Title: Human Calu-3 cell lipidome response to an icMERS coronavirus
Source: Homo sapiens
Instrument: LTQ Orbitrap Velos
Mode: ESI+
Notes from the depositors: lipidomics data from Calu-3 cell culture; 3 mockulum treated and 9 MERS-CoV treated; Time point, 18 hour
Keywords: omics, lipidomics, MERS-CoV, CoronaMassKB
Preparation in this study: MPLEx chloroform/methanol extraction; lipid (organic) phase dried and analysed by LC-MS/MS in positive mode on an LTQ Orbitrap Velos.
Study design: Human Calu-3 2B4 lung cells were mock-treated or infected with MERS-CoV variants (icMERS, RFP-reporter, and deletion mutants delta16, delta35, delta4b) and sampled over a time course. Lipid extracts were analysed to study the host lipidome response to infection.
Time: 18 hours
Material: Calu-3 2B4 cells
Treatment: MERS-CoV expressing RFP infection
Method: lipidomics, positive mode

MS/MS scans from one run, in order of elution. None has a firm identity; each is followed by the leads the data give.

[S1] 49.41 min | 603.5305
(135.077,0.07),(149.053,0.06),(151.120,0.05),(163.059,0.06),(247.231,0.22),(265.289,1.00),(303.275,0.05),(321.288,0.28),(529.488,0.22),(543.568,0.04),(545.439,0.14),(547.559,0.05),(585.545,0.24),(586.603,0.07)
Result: Ion formula probably C39H71O4+.

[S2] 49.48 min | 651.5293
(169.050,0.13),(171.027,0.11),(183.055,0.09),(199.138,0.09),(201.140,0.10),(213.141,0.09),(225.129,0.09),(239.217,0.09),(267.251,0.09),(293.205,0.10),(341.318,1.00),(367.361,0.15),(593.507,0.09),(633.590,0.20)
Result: Ion C43H71O4+, likely [M+H-H2O]+ of C43H72O5; structure open. This scan alone may not settle the call. Estimated probability 0.88.
Peak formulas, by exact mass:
169.050: C8H9O4+
341.318: C25H41+

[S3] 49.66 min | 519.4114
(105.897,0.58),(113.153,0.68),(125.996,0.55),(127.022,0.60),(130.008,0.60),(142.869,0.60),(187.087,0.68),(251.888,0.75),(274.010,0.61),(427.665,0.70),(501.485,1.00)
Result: Ion formula probably C31H55N2O4+. This scan alone may not settle the call.

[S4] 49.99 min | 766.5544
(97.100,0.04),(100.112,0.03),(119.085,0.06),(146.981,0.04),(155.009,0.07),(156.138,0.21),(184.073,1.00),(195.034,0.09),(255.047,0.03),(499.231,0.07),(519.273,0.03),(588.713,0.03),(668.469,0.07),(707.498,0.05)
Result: Ion formula probably C40H81NO10P+. This scan alone may not settle the call. Estimated probability 0.70.
Peak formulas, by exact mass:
119.085: C9H11+
155.009: C3H8O5P+
156.138: C9H18NO+
184.073: C5H15NO4P+

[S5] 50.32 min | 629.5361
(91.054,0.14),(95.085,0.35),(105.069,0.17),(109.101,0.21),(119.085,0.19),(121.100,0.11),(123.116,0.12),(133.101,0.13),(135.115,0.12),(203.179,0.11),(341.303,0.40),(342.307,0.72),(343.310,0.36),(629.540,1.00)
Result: By mass alone: 133.101 C10H13+, 123.116 C9H15+, 121.100 C9H13+, 119.085 C9H11+, 109.101 C8H13+, 105.069 C8H9+, 95.085 C7H11+, 91.054 C7H7+. Possible markers: 91.054 (benzyl or tropylium).

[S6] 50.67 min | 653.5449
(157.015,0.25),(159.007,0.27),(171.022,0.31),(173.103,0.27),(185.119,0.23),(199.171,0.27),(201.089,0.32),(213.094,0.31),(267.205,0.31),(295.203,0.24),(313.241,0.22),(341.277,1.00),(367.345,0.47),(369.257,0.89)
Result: Ion formula C43H73O4+; adduct and structure open. This scan alone may not settle the call. Much of the strong signal is not assigned to this ion.

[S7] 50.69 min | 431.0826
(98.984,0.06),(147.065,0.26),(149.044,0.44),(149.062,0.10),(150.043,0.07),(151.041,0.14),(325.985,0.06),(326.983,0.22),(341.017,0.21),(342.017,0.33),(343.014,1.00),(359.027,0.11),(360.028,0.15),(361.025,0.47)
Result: Reads as metal adduct ion. Estimated probability 0.54.

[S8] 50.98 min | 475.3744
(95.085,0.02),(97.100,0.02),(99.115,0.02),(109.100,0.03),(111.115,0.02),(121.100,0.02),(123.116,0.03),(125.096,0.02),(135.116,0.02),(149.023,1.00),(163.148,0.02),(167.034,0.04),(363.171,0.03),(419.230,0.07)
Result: Ion C30H51O4+, likely [M+H]+ of C30H50O4; structure open. Class: Benzene and substituted derivatives. Estimated probability 0.94.
Peak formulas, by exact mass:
149.023: C8H5O3+
Structure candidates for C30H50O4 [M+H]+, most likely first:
Diundecyl phthalate, CCCCCCCCCCCOC(=O)c1ccccc1C(=O)OCCCCCCCCCCC, p=0.30
bis(9-methyldecyl) benzene-1,2-dicarboxylate, CC(C)CCCCCCCCOC(=O)c1ccccc1C(=O)OCCCCCCCCC(C)C, p=0.11
2-docosoxycarbonylbenzoic acid, CCCCCCCCCCCCCCCCCCCCCCOC(=O)c1ccccc1C(=O)O, p=0.08
1-O-decyl 2-O-dodecyl benzene-1,2-dicarboxylate, CCCCCCCCCCCCOC(=O)c1ccccc1C(=O)OCCCCCCCCCC, p=0.05
diundecan-2-yl benzene-1,2-dicarboxylate, CCCCCCCCCC(C)OC(=O)c1ccccc1C(=O)OC(C)CCCCCCCCC, p=0.04
none of these, p=0.42

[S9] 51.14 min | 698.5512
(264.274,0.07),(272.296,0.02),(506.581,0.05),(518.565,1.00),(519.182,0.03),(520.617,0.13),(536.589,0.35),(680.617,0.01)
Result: Ion C40H76NO8+, likely [M+H]+ of C40H75NO8; structure open. This scan alone may not settle the call. Estimated probability 0.93.
Peak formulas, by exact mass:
518.565: C36H72N+ (C4H4O8 lost)

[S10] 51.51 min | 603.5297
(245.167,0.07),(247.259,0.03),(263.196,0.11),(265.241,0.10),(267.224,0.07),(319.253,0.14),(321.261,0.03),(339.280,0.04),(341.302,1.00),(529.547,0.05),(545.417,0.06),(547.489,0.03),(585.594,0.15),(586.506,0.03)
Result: Ion formula C39H71O4+; adduct and structure open. This scan alone may not settle the call.

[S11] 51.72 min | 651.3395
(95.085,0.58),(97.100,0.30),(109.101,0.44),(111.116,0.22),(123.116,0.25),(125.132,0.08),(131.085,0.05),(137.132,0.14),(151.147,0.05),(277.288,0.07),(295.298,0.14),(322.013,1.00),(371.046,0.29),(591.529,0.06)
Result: By mass alone: 151.147 C11H19+, 137.132 C10H17+, 125.132 C9H17+, 123.116 C9H15+, 111.116 C8H15+, 109.101 C8H13+, 97.100 C7H13+, 95.085 C7H11+.

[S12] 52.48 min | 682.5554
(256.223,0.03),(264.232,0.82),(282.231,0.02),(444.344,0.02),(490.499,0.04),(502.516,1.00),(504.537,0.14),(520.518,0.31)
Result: Reads as inorganic or metal-containing ion. Estimated probability 0.80.

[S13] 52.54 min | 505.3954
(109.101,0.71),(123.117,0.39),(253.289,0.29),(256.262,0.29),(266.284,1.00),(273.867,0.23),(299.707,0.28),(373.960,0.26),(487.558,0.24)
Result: Ion formula probably C30H53N2O4+. Estimated probability 0.84.
Peak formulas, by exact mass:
109.101: C8H13+
123.117: C9H15+
256.262: C16H34NO+
266.284: C18H36N+

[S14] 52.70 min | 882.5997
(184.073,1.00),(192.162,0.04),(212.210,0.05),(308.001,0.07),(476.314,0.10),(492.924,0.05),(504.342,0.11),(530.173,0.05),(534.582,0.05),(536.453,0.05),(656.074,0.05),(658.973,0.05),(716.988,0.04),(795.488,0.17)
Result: Ion formula probably C45H89NO13P+. Another ion of the same compound would help confirm this. Estimated probability 0.75.
Peak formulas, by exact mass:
184.073: C5H15NO4P+
504.342: C26H51NO6P+

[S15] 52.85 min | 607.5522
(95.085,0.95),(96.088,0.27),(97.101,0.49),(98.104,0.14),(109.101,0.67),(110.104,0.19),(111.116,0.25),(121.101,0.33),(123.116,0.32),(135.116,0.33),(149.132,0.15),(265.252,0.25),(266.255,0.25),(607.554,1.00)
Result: By mass alone: 149.132 C11H17+, 135.116 C10H15+, 123.116 C9H15+, 121.101 C9H13+, 111.116 C8H15+, 109.101 C8H13+, 97.101 C7H13+, 95.085 C7H11+. Tentative formulas, best first: C41H71N2O+ (67% of fragment height).

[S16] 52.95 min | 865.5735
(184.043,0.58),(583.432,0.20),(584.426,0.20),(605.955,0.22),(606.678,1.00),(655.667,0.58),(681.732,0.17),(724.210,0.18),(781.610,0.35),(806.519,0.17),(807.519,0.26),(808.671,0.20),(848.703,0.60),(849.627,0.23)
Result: Ion formula probably C45H86O13P+. Another ion of the same compound would help confirm this. Much of the strong signal is not assigned to this ion.

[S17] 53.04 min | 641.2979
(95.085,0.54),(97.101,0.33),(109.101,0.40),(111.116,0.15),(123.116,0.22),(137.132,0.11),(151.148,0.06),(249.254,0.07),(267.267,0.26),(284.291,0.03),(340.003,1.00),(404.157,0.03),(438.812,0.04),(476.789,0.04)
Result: By mass alone: 151.148 C11H19+, 137.132 C10H17+, 123.116 C9H15+, 111.116 C8H15+, 109.101 C8H13+, 97.101 C7H13+, 95.085 C7H11+.

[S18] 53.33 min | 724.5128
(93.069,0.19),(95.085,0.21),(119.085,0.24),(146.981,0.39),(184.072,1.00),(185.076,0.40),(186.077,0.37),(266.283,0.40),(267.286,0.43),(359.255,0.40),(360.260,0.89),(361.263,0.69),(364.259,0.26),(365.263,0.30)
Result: Ion formula C41H73NO7P+; adduct and structure open. What was isolated is the M+2 isotope of that ion. Estimated probability 0.94.

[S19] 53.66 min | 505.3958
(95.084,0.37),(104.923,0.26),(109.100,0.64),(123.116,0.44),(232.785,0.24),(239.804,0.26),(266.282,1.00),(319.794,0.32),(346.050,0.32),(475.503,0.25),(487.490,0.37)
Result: Ion formula probably C30H53N2O4+. Estimated probability 0.74.
Peak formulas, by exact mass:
95.084: C7H11+
109.100: C8H13+
123.116: C9H15+
266.282: C18H36N+

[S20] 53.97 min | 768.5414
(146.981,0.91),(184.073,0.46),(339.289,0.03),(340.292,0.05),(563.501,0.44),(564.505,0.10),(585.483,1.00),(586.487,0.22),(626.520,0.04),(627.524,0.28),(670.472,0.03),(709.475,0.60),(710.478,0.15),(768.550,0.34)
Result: Ion formula probably C41H80NNaO8P+. Estimated probability 0.74.
Peak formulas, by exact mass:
146.981: C2H5NaO4P+
709.475: C38H71NaO8P+ (C3H9N lost)
768.550: C41H80NNaO8P+ precursor

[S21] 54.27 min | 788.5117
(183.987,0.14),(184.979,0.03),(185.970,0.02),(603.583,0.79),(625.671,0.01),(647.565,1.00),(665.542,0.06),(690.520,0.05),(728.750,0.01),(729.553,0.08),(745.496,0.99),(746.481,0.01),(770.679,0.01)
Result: Ion formula probably C43H76NNaO8P+. This scan alone may not settle the call.

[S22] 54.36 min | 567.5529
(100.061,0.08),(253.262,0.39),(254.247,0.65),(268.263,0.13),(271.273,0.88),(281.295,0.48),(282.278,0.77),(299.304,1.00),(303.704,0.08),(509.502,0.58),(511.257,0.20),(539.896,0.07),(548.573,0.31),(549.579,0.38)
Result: Reads as inorganic or metal-containing ion. This scan alone may not settle the call. Estimated probability 0.78.

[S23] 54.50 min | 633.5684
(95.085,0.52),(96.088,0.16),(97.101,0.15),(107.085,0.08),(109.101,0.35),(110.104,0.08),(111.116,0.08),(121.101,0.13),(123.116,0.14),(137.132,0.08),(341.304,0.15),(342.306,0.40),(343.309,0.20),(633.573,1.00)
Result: Ion formula probably C41H75O4+. What was isolated is the M+2 isotope of that ion. Estimated probability 0.55.

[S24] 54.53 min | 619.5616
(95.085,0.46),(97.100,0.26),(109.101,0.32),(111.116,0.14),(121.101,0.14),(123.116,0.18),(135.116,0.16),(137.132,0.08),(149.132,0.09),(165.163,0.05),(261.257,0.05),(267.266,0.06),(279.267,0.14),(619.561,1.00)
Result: Ion C40H75O4+, likely [M+H-H2O]+ of C40H76O5; structure open. Estimated probability 0.88.
Peak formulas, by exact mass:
95.085: C7H11+
97.100: C7H13+
109.101: C8H13+
111.116: C8H15+
121.101: C9H13+
123.116: C9H15+
135.116: C10H15+
137.132: C10H17+
149.132: C11H17+
165.163: C12H21+
261.257: C19H33+
267.266: C18H35O+
279.267: C19H35O+
619.561: C40H75O4+ precursor

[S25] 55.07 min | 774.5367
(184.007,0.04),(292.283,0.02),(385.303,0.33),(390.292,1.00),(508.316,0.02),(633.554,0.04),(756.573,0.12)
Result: Ion formula C45H77NO7P+; adduct and structure open. Class: Glycerophospholipids. This scan alone may not settle the call. Estimated probability 0.98.

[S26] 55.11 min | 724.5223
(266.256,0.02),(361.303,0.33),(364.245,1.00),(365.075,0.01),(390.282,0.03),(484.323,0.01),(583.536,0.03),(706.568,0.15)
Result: Ion formula probably C41H75NO7P+. This scan alone may not settle the call.

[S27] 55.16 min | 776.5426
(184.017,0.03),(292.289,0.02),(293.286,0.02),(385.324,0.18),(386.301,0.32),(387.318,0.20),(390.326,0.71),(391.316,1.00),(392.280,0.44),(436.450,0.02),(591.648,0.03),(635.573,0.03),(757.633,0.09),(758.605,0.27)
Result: Ion formula probably C45H77NO7P+. What was isolated is the M+2 isotope of that ion.

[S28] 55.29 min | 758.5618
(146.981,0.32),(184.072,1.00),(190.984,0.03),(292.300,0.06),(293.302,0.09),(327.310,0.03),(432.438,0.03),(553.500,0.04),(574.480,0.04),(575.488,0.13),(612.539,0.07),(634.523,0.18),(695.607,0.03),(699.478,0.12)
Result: Ion formula probably C40H82NNaO8P+. Another ion of the same compound would help confirm this. Estimated probability 0.78.
Peak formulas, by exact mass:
146.981: C2H5NaO4P+

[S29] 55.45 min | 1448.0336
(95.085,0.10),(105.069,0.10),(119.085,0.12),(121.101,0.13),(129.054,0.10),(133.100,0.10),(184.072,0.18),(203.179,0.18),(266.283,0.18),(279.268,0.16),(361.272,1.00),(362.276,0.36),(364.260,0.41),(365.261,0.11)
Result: Likely the lipid PE O-36:5 (C41H74NO7P, [2M+H]+). Another ion of the same compound would help confirm this. Estimated probability 0.89.
Peak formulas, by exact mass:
95.085: C7H11+
105.069: C8H9+
119.085: C9H11+
121.101: C9H13+
129.054: C6H9O3+
133.100: C10H13+
184.072: C5H15NO4P+
203.179: C15H23+
266.283: C18H36N+
279.268: C19H35O+
361.272: C23H37O3+
364.260: C18H39NO4P+
